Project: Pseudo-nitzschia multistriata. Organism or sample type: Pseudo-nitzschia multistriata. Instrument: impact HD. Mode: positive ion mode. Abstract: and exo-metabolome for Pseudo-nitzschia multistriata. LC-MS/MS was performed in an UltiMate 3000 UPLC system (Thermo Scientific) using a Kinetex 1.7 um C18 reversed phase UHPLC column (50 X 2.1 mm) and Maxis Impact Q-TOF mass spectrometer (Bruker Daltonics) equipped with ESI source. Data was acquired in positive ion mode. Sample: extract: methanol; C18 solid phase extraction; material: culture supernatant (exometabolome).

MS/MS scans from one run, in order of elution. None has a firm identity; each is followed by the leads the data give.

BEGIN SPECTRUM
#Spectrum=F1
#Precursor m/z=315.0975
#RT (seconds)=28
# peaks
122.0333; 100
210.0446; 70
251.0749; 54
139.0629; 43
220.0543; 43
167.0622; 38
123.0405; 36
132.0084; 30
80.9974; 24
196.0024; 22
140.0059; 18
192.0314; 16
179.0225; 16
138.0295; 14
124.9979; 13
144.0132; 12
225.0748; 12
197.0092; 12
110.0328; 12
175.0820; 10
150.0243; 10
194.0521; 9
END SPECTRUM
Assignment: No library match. No formula scored well. By mass alone: 138.0295 C5H4N3O2+.

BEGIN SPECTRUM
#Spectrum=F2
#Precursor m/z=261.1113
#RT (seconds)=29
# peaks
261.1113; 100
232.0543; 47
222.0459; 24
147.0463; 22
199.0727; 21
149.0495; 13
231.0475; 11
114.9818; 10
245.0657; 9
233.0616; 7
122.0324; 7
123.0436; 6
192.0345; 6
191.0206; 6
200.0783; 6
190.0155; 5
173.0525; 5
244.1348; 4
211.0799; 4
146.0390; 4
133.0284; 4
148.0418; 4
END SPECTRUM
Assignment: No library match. No formula scored well.

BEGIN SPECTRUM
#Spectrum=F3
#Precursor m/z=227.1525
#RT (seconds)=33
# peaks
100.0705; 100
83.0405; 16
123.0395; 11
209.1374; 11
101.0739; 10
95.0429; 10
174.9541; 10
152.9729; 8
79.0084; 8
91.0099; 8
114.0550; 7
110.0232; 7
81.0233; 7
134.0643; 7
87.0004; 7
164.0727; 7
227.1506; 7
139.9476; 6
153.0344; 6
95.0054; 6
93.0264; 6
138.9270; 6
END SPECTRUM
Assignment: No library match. No formula scored well.

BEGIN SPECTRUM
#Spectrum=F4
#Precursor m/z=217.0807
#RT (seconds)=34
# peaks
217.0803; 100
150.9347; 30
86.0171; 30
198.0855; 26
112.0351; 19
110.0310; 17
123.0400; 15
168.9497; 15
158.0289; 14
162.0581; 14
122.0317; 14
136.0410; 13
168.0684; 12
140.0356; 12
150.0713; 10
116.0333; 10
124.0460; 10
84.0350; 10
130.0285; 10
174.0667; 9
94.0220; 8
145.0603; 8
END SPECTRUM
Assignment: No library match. No formula scored well. By mass alone: 145.0603 C5H9N2O3+.

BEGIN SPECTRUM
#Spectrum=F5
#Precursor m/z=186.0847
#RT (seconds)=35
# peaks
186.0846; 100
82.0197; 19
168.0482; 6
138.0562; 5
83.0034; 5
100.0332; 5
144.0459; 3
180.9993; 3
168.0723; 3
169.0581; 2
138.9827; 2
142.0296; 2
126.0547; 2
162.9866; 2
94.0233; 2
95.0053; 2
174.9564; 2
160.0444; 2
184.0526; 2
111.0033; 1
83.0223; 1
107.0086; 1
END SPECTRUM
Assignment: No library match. No formula scored well. Losses from the precursor: NH3 to 169.0581.

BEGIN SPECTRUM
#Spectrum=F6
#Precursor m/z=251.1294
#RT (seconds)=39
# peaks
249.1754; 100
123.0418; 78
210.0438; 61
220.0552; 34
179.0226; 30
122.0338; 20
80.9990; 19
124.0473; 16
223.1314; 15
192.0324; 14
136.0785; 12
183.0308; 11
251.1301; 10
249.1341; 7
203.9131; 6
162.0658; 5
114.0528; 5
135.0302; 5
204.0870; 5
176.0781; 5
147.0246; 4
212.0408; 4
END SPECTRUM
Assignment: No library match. No formula scored well.

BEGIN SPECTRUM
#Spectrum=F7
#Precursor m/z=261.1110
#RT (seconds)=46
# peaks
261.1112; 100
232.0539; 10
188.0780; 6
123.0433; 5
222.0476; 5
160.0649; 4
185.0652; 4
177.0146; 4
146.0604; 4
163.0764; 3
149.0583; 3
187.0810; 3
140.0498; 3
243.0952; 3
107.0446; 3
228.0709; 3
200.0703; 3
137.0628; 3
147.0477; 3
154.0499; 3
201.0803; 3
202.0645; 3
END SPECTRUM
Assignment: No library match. No formula scored well. By mass alone: 140.0498 C10H6N+.

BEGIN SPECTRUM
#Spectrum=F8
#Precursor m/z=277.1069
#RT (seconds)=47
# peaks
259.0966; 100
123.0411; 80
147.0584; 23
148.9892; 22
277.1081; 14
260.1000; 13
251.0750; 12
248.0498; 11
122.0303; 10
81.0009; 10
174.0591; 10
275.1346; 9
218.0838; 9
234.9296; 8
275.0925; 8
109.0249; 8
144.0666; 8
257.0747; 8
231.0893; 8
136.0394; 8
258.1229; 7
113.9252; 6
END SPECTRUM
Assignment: The ion is C15H17O5+. This scan alone may not settle the call. Much of the strong signal is not assigned to this ion.

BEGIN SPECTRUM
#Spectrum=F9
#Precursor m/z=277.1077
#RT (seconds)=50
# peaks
259.0961; 100 C15H15O4+
277.1052; 32 precursor
147.0603; 30
260.1018; 21
123.0418; 18
251.0752; 11
122.0337; 10
176.0736; 9
148.9898; 8
119.0469; 7
144.0678; 7
275.0889; 6
275.1590; 6
210.0414; 6
201.0829; 6
160.0440; 6
275.1257; 6
233.0653; 6
105.0349; 6
124.0480; 6
138.0560; 6
137.0450; 6 C4H9O5+
END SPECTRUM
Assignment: Tentative composition C15H17O5+. Estimated probability 0.80.

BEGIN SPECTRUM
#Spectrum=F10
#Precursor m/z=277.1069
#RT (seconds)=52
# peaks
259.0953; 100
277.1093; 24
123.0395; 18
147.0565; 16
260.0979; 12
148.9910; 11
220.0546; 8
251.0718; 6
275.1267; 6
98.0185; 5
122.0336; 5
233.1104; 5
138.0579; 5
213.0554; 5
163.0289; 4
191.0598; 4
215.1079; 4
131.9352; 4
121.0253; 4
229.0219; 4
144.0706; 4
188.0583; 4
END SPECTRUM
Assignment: Tentative composition C15H17O5+. This scan alone may not settle the call.

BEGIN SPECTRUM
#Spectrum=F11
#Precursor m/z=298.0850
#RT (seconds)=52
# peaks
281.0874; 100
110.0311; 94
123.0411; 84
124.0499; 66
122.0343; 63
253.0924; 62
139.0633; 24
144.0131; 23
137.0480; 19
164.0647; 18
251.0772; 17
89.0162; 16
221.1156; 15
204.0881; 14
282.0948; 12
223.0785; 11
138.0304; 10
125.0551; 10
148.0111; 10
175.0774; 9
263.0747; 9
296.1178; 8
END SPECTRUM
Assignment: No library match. No formula scored well. By mass alone: 122.0343 C5H4N3O+.

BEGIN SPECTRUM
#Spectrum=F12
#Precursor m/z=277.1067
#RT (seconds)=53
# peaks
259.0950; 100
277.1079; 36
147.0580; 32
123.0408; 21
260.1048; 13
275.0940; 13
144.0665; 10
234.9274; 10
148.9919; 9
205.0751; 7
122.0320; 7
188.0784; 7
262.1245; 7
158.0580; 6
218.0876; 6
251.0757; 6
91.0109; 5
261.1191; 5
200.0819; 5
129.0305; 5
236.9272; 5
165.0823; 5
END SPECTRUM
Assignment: The ion is C15H17O5+. This scan alone may not settle the call.

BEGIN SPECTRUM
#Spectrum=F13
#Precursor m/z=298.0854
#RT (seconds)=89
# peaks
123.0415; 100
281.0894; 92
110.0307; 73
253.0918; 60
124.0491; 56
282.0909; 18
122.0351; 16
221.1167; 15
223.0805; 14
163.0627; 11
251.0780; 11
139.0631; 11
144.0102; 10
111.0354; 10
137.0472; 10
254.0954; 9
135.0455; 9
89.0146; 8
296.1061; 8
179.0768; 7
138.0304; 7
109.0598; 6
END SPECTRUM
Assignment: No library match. No formula scored well. By mass alone: 122.0351 C5H4N3O+.

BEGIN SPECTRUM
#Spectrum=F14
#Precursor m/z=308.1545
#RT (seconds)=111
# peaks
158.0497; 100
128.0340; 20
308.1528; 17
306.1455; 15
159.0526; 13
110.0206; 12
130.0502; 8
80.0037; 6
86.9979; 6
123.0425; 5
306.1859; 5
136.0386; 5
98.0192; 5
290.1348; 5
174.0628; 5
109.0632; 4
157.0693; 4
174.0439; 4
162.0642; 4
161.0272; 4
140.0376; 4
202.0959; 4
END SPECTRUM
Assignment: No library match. No formula scored well. By mass alone: 130.0502 C5H8NO3+.

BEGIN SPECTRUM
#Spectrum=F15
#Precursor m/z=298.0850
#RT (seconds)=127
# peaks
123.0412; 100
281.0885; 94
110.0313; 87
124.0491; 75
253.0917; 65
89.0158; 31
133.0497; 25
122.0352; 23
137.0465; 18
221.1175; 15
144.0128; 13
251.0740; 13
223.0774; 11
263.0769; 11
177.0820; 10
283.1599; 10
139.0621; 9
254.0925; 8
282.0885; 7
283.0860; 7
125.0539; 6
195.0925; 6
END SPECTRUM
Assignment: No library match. No formula scored well. By mass alone: 133.0497 C5H9O4+, 122.0352 C5H4N3O+.

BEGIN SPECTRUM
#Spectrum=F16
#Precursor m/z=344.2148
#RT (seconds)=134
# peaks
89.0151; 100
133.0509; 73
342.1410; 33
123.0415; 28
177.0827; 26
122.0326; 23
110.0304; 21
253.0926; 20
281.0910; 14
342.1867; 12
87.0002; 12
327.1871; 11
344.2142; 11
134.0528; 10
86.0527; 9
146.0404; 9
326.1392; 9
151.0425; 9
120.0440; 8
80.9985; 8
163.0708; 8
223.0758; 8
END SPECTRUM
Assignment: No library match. No formula scored well. Losses from the precursor: NH3 to 327.1871. By mass alone: 133.0509 C6H5N4+.

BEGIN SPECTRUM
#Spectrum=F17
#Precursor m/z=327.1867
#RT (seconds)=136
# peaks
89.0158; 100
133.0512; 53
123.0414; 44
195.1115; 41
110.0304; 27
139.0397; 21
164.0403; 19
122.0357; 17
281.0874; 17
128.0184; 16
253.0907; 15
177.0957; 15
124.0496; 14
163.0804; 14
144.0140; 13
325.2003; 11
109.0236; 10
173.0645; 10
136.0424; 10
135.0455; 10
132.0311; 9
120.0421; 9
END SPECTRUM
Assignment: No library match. No formula scored well.

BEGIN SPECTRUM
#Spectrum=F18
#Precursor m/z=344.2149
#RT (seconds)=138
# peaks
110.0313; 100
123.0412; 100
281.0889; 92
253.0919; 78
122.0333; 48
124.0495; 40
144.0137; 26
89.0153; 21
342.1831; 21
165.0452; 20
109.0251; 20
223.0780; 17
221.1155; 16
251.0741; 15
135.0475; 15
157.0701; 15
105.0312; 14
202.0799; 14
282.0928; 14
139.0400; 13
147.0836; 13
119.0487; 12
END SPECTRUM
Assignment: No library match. No formula scored well. By mass alone: 119.0487 C8H7O+.

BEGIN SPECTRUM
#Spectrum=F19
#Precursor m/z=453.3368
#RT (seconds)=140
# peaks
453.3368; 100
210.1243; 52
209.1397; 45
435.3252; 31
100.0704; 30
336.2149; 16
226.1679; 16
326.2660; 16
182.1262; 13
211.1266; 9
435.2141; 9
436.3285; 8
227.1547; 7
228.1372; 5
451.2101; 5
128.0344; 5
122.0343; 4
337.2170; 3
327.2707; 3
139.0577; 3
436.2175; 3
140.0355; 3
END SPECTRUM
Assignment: Tentative composition C30H45O3+. This scan alone may not settle the call.

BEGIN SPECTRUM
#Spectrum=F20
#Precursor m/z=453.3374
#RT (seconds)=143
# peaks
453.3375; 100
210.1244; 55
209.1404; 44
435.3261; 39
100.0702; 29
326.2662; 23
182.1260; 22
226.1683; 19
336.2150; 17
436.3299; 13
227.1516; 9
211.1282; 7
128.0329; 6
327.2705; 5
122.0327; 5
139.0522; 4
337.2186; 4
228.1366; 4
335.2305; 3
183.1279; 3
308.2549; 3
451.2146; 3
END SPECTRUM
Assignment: Tentative composition C30H45O3+. This scan alone may not settle the call.

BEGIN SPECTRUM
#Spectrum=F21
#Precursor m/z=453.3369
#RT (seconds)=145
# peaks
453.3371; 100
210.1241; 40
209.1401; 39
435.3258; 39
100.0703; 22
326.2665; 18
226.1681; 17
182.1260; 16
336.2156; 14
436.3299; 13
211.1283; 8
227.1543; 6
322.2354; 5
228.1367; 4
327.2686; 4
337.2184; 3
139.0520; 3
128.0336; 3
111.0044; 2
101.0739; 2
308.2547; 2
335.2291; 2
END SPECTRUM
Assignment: Tentative composition C30H45O3+. This scan alone may not settle the call.

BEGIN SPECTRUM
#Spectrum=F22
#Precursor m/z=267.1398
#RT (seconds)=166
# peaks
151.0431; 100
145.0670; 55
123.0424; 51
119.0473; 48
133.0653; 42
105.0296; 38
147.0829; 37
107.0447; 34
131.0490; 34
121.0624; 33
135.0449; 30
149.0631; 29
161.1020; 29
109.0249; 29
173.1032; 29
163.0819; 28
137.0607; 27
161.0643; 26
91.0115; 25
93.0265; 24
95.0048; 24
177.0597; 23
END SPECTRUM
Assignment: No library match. No formula scored well.
